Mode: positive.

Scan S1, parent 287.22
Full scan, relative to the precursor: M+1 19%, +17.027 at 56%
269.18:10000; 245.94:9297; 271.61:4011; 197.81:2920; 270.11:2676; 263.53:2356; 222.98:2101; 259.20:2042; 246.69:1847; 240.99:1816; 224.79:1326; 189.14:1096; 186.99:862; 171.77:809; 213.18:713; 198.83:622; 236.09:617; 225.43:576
Best ion formula, uncertain: C16H31O4+. This scan alone may not settle the call. Retention 12.6 min. Energy setting: 35.

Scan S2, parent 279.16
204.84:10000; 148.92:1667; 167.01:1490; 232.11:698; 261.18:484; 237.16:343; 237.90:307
Best ion formula, uncertain: C16H23O4+. This spectrum alone may not be enough to confirm it. Retention 12.2 min. Energy setting: 35.

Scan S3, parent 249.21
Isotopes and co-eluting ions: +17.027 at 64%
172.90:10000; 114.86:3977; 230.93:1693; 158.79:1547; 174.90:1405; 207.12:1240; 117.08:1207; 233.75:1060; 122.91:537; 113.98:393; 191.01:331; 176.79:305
Best ion formula, uncertain: C13H29O4+. This spectrum alone may not be enough to confirm it. Retention 11.9 min. Energy setting: 35.

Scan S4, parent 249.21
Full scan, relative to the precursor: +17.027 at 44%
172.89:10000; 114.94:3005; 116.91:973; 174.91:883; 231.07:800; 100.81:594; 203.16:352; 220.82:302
Best ion formula, uncertain: C13H29O4+. This spectrum alone may not be enough to confirm it. Retention 12.4 min. Energy setting: 35.

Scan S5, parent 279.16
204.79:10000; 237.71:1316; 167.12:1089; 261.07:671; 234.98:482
Best ion formula, uncertain: C16H23O4+. This spectrum alone may not be enough to confirm it. Retention 12.5 min. Energy setting: 35.

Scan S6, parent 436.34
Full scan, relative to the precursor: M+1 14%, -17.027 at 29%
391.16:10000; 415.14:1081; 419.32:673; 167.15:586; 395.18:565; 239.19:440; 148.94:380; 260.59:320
Best ion formula, uncertain: C26H46NO4+. This spectrum alone may not be enough to confirm it. Retention 12.5 min. Energy setting: 35.

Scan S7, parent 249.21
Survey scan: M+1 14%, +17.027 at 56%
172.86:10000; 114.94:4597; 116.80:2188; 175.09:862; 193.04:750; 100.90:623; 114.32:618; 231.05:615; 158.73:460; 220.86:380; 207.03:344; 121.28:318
Best ion formula, uncertain: C13H29O4+. This spectrum alone may not be enough to confirm it. Retention 9.8 min. Energy setting: 35.

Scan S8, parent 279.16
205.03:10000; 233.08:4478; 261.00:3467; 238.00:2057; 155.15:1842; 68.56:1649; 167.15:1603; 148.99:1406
Best ion formula, uncertain: C16H23O4+. This spectrum alone may not be enough to confirm it. Retention 9.8 min. Energy setting: 35.

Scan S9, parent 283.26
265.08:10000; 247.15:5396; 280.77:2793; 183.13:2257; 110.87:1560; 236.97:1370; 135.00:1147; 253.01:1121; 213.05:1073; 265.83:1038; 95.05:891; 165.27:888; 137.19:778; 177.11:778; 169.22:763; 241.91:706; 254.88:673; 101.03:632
Best ion formula, uncertain: C18H35O2+. This scan alone may not settle the call. Retention 10.6 min. Energy setting: 35.

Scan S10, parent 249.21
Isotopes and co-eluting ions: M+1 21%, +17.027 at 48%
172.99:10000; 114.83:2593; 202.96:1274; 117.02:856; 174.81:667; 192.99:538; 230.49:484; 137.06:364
Best ion formula, uncertain: C13H29O4+. This spectrum alone may not be enough to confirm it. Retention 11.2 min. Energy setting: 35.

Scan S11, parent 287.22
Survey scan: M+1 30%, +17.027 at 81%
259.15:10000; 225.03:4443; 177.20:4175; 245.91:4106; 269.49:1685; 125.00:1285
Best ion formula, uncertain: C16H31O4+. This scan alone may not settle the call. Retention 12.7 min. Energy setting: 35.

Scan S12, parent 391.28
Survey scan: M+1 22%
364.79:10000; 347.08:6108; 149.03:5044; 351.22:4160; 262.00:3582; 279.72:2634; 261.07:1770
Best ion formula, uncertain: C24H39O4+. This spectrum alone may not be enough to confirm it. Retention 9.9 min. Energy setting: 35.

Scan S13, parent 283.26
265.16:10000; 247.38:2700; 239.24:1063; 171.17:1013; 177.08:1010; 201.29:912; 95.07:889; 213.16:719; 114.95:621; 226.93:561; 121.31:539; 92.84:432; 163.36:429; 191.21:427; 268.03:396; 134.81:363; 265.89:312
Best ion formula, uncertain: C18H35O2+. This spectrum alone may not be enough to confirm it. The spectrum may be mixed. Retention 11.9 min. Energy setting: 35.

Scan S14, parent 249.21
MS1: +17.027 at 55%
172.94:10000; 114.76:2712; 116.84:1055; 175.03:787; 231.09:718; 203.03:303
Best ion formula, uncertain: C13H29O4+. This spectrum alone may not be enough to confirm it. Retention 11.1 min. Energy setting: 35.

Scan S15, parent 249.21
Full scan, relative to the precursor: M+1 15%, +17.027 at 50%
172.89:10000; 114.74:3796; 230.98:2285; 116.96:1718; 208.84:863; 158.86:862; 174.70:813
Best ion formula, uncertain: C13H29O4+. This spectrum alone may not be enough to confirm it. Retention 12.8 min. Energy setting: 35.

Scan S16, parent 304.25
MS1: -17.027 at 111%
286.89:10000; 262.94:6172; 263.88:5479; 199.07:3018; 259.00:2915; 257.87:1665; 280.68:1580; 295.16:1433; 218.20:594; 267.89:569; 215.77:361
Best ion formula, uncertain: C16H34NO4+. This ion alone may not settle the call. Retention 12.5 min. Energy setting: 35.

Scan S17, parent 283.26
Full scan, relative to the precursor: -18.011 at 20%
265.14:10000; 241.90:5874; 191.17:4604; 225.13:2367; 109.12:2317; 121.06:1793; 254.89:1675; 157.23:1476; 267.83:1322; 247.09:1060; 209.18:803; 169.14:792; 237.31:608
Best ion formula, uncertain: C18H35O2+. This spectrum alone may not be enough to confirm it. Retention 10.1 min. Energy setting: 35.

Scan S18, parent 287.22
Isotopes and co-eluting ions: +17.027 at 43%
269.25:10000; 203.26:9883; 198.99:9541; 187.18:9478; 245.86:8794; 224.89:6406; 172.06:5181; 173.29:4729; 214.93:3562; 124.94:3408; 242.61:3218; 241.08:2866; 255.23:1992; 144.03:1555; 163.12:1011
Best ion formula, uncertain: C16H31O4+. This spectrum alone may not be enough to confirm it. Retention 11.8 min. Energy setting: 35.

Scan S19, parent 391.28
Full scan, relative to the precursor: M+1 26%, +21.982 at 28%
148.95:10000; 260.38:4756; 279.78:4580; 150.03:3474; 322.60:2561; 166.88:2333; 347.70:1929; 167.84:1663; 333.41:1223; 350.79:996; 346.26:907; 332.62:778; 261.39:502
Best ion formula, uncertain: C24H39O4+. This spectrum alone may not be enough to confirm it. Retention 10.8 min. Energy setting: 35.

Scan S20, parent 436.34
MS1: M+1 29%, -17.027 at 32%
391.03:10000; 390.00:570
Best ion formula, uncertain: C26H46NO4+. This spectrum alone may not be enough to confirm it. Retention 12.0 min. Energy setting: 35.

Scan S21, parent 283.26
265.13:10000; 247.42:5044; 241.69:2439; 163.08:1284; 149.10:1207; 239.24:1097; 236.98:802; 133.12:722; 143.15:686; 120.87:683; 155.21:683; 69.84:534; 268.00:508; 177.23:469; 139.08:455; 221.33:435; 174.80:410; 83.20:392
Best ion formula, uncertain: C18H35O2+. This spectrum alone may not be enough to confirm it. Retention 12.0 min. Energy setting: 35.

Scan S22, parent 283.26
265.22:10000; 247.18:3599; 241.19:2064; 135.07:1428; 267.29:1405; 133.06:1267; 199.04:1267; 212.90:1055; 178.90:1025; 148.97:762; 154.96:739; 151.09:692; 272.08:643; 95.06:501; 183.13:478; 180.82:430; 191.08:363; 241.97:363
Best ion formula, uncertain: C18H35O2+. This spectrum alone may not be enough to confirm it. Retention 10.1 min. Energy setting: 35.

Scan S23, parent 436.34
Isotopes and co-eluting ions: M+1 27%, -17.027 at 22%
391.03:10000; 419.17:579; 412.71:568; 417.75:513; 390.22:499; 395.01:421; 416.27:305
Best ion formula, uncertain: C26H46NO4+. This spectrum alone may not be enough to confirm it. Retention 9.9 min. Energy setting: 35.

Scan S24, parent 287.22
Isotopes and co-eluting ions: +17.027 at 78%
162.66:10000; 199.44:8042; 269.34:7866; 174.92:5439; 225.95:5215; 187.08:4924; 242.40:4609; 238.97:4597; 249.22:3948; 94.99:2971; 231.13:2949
Best ion formula, uncertain: C16H31O4+. This spectrum alone may not be enough to confirm it. Retention 11.0 min. Energy setting: 35.

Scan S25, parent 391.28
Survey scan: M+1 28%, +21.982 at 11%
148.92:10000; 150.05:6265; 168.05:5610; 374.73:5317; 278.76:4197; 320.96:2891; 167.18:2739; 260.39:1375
Best ion formula, uncertain: C24H39O4+. This spectrum alone may not be enough to confirm it. Retention 10.3 min. Energy setting: 35.

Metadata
Instrument: LTQ-FT (Thermo Fisher Scientific)
This injection: blank injection
Data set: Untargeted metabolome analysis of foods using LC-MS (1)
